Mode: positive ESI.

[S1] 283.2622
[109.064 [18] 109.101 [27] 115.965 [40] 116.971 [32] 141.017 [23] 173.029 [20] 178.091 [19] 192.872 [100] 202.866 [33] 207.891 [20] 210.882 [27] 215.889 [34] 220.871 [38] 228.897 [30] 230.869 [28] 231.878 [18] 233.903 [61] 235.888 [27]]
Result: Ion formula probably C18H35O2+. A better scan would help confirm this. Some main peaks are unassigned, so the spectrum may be mixed. Elutes at 13.1 min.

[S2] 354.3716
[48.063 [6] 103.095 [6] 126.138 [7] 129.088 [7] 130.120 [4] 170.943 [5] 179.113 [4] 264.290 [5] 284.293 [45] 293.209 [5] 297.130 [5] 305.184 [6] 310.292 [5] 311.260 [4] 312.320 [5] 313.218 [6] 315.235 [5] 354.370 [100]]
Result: Composition C23H48NO+; not identified further. A better scan would help confirm this. Elutes at 13.8 min.

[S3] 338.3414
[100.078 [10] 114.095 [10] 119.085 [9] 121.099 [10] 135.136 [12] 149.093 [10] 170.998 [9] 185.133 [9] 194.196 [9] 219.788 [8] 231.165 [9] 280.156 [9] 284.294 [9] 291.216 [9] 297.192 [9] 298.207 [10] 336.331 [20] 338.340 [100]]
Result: Ion formula probably C22H44NO+. A better scan would help confirm this. Elutes at 14.0 min.

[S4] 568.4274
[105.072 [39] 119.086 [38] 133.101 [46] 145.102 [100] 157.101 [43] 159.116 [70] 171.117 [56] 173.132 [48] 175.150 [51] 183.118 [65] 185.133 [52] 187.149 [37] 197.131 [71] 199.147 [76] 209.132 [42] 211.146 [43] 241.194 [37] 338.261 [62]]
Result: By mass alone: 145.102 C11H13+, 119.086 C9H11+. Elutes at 13.5 min.

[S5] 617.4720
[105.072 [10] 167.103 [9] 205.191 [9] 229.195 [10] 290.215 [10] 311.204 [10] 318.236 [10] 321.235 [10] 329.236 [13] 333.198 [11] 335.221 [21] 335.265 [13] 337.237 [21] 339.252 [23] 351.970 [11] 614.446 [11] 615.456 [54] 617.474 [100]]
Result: Ion formula probably C36H66NaO6+. A better scan would help confirm this. Elutes at 13.3 min.

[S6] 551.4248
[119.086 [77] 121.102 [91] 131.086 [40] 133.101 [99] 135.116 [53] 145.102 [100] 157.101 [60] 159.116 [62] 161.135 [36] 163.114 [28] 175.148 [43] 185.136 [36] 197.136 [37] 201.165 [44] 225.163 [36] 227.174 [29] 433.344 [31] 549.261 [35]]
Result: Ion formula probably C40H55O+. (p = 0.87). Elutes at 13.5 min.
Fragment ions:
m/z 433.344 C31H45O+
m/z 225.163 C17H21+
m/z 201.165 C15H21+
m/z 175.148 C13H19+
m/z 157.101 C12H13+
m/z 145.102 C11H13+
m/z 135.116 C10H15+
m/z 133.101 C10H13+
m/z 131.086 C10H11+
m/z 121.102 C9H13+
m/z 119.086 C9H11+

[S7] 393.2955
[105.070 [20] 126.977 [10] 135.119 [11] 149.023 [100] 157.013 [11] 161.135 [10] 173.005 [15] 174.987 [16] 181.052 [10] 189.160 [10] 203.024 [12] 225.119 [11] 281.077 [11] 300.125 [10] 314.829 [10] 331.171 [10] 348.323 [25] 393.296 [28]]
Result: Ion formula probably C22H42NaO4+. A better scan would help confirm this. Elutes at 13.4 min.

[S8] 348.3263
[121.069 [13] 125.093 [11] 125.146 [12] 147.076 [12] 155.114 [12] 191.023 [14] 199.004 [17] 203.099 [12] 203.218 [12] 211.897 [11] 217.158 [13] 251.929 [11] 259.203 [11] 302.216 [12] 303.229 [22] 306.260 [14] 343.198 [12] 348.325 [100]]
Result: Ion formula probably C23H42NO+. A better scan would help confirm this. Some main peaks are unassigned, so the spectrum may be mixed. Elutes at 13.4 min.

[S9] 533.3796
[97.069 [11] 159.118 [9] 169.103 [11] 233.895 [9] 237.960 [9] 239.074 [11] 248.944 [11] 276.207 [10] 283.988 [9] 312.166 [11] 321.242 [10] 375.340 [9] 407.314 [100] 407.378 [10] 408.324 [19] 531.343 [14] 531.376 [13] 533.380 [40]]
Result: By mass alone: 159.118 C12H15+. Elutes at 13.1 min.

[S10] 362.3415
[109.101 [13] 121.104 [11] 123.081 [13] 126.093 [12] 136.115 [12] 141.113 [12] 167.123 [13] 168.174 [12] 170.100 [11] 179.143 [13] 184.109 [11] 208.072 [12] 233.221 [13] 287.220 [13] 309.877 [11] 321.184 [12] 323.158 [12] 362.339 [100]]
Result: Ion formula probably C24H44NO+. A better scan would help confirm this. Some main peaks are unassigned, so the spectrum may be mixed. Elutes at 13.3 min.

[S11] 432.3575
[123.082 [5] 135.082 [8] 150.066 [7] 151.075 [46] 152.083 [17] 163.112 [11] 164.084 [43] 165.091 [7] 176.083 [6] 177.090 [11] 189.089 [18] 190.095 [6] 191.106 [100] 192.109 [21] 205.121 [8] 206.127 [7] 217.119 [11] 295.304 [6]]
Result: Formula candidates: C26H46N3O2+, score 0.19. By mass alone: 135.082 C9H11O+, 123.082 C8H11O+. Elutes at 13.5 min.

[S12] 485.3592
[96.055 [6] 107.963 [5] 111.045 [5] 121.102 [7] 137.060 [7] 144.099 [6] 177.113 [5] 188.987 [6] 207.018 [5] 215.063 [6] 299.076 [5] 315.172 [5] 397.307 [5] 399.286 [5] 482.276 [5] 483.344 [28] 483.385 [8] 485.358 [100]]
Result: By mass alone: 121.102 C9H13+, 111.045 C6H7O2+. Elutes at 13.6 min.

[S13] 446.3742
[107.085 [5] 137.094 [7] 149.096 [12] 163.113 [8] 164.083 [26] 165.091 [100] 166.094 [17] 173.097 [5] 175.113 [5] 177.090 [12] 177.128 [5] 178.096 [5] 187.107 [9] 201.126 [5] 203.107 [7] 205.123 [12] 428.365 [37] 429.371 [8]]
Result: Ion formula probably C29H49O3+. What was isolated is the M+1 isotope of that ion. (p = 0.51). Elutes at 13.1 min.

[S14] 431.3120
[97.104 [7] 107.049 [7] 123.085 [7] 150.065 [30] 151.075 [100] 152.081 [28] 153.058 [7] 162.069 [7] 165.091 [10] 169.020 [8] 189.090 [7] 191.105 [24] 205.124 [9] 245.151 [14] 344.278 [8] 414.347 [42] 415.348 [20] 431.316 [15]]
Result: Ion formula probably C27H43O4+. The call may need more than this one scan. Elutes at 12.8 min.

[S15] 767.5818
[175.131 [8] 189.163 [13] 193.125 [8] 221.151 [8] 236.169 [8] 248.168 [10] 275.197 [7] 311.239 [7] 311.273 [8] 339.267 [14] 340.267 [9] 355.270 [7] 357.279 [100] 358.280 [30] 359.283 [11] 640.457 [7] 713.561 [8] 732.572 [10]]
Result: Likely formula C48H78O7 ([M+H]+, ion C48H79O7+). (p = 0.76). Elutes at 13.3 min.
Fragment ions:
m/z 357.279 C24H37O2+
m/z 339.267 C24H35O+
m/z 311.273 C23H35+
m/z 311.239 C22H31O+
m/z 189.163 C14H21+
Possible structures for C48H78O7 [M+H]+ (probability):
15% CC(CCC(=O)OC1CCC2(C)C(C1)CC(O)C1C2CCC2(C)C(C(C)CCC(=O)O)CCC12)C1CCC2C3C(O)CC4CC(O)CCC4(C)C3CCC12C
85% not listed

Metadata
Organism: Homo sapiens
MS platform: maXis
Study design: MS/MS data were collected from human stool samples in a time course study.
Method: maXis instrument, MS/MS
Material: stool
Project: Human Stool Study from Human Stool
